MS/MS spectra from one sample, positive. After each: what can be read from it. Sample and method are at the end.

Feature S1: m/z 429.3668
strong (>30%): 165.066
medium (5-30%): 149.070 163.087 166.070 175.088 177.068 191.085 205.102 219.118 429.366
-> No annotation. It comes off at 581 s.

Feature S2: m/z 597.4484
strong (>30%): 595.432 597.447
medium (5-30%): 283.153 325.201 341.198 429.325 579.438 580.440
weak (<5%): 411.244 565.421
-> Precursor loses H2O to 579.438, CH4O to 565.421. It comes off at 591 s.

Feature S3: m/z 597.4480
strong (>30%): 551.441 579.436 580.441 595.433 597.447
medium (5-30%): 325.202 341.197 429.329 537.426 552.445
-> Precursor loses H2O to 579.436, CH2O2 to 551.441, C2H4O2 to 537.426. It comes off at 589 s.

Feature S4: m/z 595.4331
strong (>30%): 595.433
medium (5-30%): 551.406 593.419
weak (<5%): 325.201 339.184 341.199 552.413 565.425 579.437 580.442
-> Best ion formula, uncertain: C36H60NaO5+. Another ion of the same compound would help confirm this. It comes off at 586 s.

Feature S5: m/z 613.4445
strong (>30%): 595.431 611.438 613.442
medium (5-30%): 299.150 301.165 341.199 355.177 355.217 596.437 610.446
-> Best ion formula, uncertain: C36H62NaO6+. A better scan would help confirm this. It comes off at 585 s.

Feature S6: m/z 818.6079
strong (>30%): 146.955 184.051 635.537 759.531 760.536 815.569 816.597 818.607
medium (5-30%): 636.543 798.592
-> Precursor loses C3H9N to 759.531. It comes off at 579 s.

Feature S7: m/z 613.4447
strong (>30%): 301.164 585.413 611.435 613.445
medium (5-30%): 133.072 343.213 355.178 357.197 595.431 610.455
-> Precursor loses C2H4 to 585.413. Best ion formula, uncertain: C36H62NaO6+. It comes off at 583 s.

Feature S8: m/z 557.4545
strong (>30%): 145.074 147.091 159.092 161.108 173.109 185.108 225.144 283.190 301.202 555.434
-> Small ions: 161.108 C10H13N2+. It comes off at 584 s.

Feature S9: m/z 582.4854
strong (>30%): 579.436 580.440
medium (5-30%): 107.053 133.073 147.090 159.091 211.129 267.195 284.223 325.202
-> No annotation. It comes off at 589 s.

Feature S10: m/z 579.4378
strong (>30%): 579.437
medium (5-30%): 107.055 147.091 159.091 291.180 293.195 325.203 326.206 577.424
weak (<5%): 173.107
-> No annotation. It comes off at 575 s.

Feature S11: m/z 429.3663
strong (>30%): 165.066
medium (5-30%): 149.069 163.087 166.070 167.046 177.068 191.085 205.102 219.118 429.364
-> No confident match or formula. It comes off at 591 s.

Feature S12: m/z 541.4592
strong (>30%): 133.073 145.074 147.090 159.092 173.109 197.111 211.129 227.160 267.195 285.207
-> No confident match or formula. It comes off at 594 s.

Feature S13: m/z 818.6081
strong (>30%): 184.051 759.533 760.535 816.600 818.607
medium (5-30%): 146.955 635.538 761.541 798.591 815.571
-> Precursor loses C3H9N to 759.533. It comes off at 576 s.

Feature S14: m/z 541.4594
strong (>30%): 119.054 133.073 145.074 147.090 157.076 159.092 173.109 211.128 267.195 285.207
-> Small ions: 157.076 C10H9N2+. It comes off at 588 s.

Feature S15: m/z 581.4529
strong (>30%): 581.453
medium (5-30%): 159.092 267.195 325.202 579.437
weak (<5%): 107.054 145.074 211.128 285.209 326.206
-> Unknown. It comes off at 594 s.

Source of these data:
Sample origin: Sarcophyton trocheliophorum
MS platform: maXis
Preparation in this study: Dried coral extracted with dichloromethane-methanol (1:1); internal standard added; reverse-phase C18 LC, ESI positive, maXis QTOF.
Extract: dichloromethane-methanol (1:1)
Material: soft coral tissue, dried
Latitude and longitude as deposited: 7.08 N, 134.26 E
Method: C18 reverse phase, ESI positive, maXis
Project: Sarcophyton coral samples from Palau
Keywords: coral
MassIVE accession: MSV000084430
